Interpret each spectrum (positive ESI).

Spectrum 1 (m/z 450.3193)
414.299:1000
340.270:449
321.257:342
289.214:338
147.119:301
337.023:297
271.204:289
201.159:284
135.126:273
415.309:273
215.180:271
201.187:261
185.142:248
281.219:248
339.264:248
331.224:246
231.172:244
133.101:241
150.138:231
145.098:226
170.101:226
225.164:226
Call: [M+H]+ of C26H43NO5; a weak lead is glycodeoxycholic acid, CC(CCC(=O)NCC(=O)O)C1CCC2C3CCC4CC(O)CCC4(C)C3CC(O)C12C or something close to it. Some main peaks are unassigned, so the spectrum may be mixed. It comes off at 448 s.

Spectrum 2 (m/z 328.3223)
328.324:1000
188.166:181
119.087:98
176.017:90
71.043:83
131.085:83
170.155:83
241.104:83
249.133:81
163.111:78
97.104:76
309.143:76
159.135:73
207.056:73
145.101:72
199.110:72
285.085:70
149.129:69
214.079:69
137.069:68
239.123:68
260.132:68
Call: Ion formula probably C20H42NO2+. It comes off at 439 s.

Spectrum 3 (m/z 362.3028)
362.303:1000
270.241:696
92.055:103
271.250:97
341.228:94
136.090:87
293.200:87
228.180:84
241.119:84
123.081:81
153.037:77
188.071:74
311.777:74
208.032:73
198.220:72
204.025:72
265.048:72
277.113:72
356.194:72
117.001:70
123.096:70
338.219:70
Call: Ion formula probably C23H40NO2+. This scan alone may not settle the call. It comes off at 427 s.

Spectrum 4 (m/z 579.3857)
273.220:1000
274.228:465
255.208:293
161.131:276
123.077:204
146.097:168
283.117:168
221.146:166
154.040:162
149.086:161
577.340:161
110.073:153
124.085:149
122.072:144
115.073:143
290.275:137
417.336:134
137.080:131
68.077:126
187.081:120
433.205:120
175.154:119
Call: The ion is C33H55O8+. This scan alone may not settle the call. It comes off at 412 s.

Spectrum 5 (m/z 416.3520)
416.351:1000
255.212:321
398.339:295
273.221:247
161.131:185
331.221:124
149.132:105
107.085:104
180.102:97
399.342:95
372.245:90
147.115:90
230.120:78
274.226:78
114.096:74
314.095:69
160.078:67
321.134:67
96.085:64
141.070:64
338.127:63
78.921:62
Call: [M+H]+ of C27H45NO2; best candidate, uncertain: Tomatidine, CC1CCC2(NC1)OC1CC3C4CCC5CC(O)CCC5(C)C4CCC3(C)C1C2C. It comes off at 406 s.

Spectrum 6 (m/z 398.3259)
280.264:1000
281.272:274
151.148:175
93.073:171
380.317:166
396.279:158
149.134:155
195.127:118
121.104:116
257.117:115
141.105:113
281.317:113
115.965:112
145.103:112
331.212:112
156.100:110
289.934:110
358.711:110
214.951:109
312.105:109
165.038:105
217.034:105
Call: The ion is C23H44NO4+. Some main peaks are unassigned, so the spectrum may be mixed. It comes off at 443 s.

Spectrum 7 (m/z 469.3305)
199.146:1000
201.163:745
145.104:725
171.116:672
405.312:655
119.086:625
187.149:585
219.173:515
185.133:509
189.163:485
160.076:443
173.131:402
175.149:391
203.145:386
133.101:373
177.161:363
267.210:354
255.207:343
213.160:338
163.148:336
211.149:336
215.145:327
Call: The ion is C30H45O4+. Estimated probability 1.00. It comes off at 393 s.
Peak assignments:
- m/z 119.086 C9H11+
- m/z 133.101 C10H13+
- m/z 163.148 C12H19+
- m/z 171.116 C13H15+
- m/z 173.131 C13H17+
- m/z 175.149 C13H19+
- m/z 185.133 C14H17+
- m/z 187.149 C14H19+
- m/z 189.163 C14H21+
- m/z 201.163 C15H21+
- m/z 203.145 C14H19O+
- m/z 211.149 C16H19+
- m/z 215.145 C15H19O+
- m/z 219.173 C15H23O+
- m/z 267.210 C20H27+
- m/z 405.312 C29H41O+ (CH2O2 + H2O lost)
Chance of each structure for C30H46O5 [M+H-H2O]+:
- Quillaic acid, CC1(C)CCC2(C(=O)O)C(O)CC3(C)C(=CCC4C5(C)CCC(O)C(C)(C=O)C5CCC43C)C2C1, p=0.11
- not listed, p=0.89

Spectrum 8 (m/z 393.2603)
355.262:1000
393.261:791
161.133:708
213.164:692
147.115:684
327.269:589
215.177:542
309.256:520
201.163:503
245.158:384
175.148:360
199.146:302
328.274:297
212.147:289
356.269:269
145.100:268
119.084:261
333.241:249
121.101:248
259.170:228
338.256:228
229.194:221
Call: Ion formula probably C21H38NaO5+. Estimated probability 0.50. It comes off at 452 s.
Peak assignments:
- m/z 121.101 C9H13+
- m/z 145.100 C11H13+
- m/z 161.133 C12H17+
- m/z 175.148 C13H19+
- m/z 213.164 C16H21+
- m/z 333.241 C19H34NaO3+ (C2H4O2 lost)
- m/z 393.261 C21H38NaO5+ precursor

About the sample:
Species: Homo sapiens
Mass spectrometer: maXis
Study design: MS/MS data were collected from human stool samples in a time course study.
Material: stool
Method: maXis instrument, MS/MS
Dataset: Human Stool Study from Human Stool
Tags: Human, Time Course, Stool
Repository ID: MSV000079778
